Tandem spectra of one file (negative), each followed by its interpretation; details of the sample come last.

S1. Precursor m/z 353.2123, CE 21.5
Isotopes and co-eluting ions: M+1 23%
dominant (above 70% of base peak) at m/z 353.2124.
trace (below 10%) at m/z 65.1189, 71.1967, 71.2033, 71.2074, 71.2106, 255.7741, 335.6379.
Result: Tentative composition C23H29O3-. Possibly formed in the source. tR 21.1 min.

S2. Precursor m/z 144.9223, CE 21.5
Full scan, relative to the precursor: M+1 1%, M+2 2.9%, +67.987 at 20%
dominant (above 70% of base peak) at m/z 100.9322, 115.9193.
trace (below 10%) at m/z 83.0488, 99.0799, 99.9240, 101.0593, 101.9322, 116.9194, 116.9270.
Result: Reads as inorganic or metal-containing ion. Confidence 0.80. tR 21.2 min.

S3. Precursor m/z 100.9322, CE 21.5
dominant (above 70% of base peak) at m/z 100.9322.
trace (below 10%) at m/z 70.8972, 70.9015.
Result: Reads as inorganic or metal-containing ion. A better scan would help confirm this. Confidence 0.78. tR 21.2 min.

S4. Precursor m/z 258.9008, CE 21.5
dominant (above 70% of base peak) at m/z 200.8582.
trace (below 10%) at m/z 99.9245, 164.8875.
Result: Reads as inorganic or metal-containing ion. A better scan would help confirm this. Confidence 0.78. tR 21.2 min.

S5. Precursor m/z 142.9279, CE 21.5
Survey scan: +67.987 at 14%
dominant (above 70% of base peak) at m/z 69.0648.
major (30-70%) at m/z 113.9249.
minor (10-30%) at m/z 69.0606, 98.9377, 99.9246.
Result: Reads as inorganic or metal-containing ion. A better scan would help confirm this. Confidence 0.78. tR 21.2 min.

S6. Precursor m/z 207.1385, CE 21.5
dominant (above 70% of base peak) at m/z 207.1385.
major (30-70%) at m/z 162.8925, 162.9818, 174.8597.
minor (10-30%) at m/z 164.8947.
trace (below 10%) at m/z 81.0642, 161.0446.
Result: Reads as inorganic or metal-containing ion. Confidence 0.80. The spectrum may be mixed. tR 21.2 min.

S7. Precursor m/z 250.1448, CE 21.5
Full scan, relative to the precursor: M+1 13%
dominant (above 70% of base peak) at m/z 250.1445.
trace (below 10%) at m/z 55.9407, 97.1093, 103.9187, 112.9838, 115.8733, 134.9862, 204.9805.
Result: Reads as inorganic or metal-containing ion. Confidence 0.80. tR 21.2 min.

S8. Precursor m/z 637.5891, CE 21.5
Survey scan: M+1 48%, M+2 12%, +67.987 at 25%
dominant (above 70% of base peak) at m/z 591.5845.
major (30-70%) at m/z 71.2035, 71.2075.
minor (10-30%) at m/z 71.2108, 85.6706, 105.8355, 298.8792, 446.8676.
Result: Composition C39H77N2O4-; not identified further. Much of the strong signal is not assigned to this ion. tR 21.2 min.

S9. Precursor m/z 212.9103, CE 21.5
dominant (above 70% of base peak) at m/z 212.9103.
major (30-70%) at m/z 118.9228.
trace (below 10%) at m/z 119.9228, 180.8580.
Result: Reads as inorganic or metal-containing ion. Confidence 0.80. tR 21.2 min.

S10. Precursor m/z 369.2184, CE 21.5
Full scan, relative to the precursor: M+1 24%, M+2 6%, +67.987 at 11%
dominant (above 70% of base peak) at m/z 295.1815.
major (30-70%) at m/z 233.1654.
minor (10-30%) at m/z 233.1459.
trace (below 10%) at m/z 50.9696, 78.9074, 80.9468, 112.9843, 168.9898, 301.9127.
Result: Tentative composition C22H29N2O3-. A better scan would help confirm this. Confidence 0.81. tR 21.2 min.
Annotated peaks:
  233.1654 C14H21N2O- (C8H8O2 lost)
  295.1815 C19H23N2O- (C3H6O2 lost)

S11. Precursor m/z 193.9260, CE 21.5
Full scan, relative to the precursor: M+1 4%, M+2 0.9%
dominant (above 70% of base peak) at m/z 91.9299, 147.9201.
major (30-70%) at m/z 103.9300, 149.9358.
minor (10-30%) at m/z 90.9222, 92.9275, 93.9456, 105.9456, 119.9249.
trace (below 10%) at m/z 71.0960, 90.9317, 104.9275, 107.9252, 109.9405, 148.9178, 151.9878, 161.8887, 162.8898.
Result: Reads as inorganic or metal-containing ion. Confidence 0.80. tR 21.2 min.

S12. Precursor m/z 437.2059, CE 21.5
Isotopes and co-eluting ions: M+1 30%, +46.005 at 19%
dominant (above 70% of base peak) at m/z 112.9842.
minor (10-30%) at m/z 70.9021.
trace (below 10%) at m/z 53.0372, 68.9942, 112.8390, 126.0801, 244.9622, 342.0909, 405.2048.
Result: Tentative composition C23H30N2NaO5-. This ion alone may not settle the call. tR 21.2 min.

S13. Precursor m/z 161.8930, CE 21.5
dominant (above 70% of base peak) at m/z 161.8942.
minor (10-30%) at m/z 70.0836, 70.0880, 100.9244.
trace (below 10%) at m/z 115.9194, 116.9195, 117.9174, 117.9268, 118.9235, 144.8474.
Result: Reads as inorganic or metal-containing ion. Confidence 0.80. The spectrum may be mixed. tR 21.2 min.

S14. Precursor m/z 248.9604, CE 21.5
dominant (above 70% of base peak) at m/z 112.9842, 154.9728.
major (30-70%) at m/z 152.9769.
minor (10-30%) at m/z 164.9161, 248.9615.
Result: Reads as inorganic or metal-containing ion. Confidence 0.80. tR 21.2 min.

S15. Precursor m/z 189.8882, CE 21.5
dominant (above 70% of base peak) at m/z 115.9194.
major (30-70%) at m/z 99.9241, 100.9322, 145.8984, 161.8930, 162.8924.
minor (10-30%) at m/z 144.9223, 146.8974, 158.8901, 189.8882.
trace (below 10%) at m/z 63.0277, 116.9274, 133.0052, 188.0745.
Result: Reads as inorganic or metal-containing ion. Confidence 0.80. The spectrum may be mixed. tR 21.2 min.

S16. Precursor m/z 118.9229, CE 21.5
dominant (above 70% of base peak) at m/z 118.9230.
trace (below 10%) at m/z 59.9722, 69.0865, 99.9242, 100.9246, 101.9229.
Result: Reads as inorganic or metal-containing ion. Confidence 0.80. The spectrum may be mixed. tR 21.2 min.

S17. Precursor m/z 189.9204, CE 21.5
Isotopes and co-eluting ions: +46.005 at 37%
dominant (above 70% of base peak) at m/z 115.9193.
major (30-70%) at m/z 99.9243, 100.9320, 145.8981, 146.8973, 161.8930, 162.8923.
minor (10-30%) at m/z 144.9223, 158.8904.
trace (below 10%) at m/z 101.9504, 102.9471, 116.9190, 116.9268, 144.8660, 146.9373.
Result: Reads as inorganic or metal-containing ion. Confidence 0.80. tR 21.2 min.

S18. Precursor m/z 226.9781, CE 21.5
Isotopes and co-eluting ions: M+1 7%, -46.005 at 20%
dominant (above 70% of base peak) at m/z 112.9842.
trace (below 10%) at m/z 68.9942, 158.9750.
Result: Reads as inorganic or metal-containing ion. A better scan would help confirm this. Confidence 0.78. tR 21.2 min.

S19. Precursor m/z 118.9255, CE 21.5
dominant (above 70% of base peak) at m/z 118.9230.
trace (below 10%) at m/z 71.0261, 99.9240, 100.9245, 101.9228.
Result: Reads as inorganic or metal-containing ion. Confidence 0.80. tR 21.2 min.

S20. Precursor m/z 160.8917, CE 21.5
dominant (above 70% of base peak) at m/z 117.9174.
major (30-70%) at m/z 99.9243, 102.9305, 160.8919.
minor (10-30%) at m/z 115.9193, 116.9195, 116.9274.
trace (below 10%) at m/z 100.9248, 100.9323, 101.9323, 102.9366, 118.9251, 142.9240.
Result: Reads as inorganic or metal-containing ion. Confidence 0.80. The spectrum may be mixed. tR 21.2 min.

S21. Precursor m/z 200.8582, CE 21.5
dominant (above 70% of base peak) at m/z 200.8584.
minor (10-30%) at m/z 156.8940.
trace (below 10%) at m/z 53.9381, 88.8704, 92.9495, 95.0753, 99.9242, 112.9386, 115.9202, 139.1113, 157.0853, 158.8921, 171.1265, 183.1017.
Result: Reads as inorganic or metal-containing ion. Confidence 0.80. tR 21.2 min.

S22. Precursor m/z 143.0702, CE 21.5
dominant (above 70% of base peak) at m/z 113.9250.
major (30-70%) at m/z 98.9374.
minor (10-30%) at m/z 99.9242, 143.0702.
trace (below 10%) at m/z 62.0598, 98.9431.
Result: Reads as inorganic or metal-containing ion. Confidence 0.80. The spectrum may be mixed. tR 21.2 min.

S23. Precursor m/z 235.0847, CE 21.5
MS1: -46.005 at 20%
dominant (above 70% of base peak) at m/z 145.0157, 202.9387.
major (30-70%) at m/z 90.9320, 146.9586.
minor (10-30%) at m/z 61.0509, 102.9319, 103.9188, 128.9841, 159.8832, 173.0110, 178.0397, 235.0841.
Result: Reads as inorganic or metal-containing ion. A better scan would help confirm this. Confidence 0.78. tR 21.2 min.

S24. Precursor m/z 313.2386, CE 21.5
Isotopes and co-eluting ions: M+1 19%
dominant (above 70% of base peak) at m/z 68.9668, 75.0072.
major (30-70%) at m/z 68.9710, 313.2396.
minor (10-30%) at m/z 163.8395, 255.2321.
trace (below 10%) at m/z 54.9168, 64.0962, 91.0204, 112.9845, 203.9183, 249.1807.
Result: Tentative composition C18H33O4-. A better scan would help confirm this. Much of the strong signal is not assigned to this ion. tR 21.3 min.

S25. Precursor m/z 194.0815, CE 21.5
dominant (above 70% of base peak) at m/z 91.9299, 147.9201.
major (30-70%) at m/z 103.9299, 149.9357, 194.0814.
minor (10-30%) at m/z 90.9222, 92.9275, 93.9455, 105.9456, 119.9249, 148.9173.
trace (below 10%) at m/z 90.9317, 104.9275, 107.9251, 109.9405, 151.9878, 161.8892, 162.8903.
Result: Reads as inorganic or metal-containing ion. Confidence 0.80. The spectrum may be mixed. tR 21.3 min.

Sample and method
Organism: Solanum lycopersicum
MS platform: Thermo Q Exactive Plus Orbitrap
Method: C30 reversed phase, negative mode
Treatment: hypoxia (48 h waterlogging)
Strain: Moneymaker
Extract: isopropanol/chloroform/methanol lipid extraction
Material: roots
This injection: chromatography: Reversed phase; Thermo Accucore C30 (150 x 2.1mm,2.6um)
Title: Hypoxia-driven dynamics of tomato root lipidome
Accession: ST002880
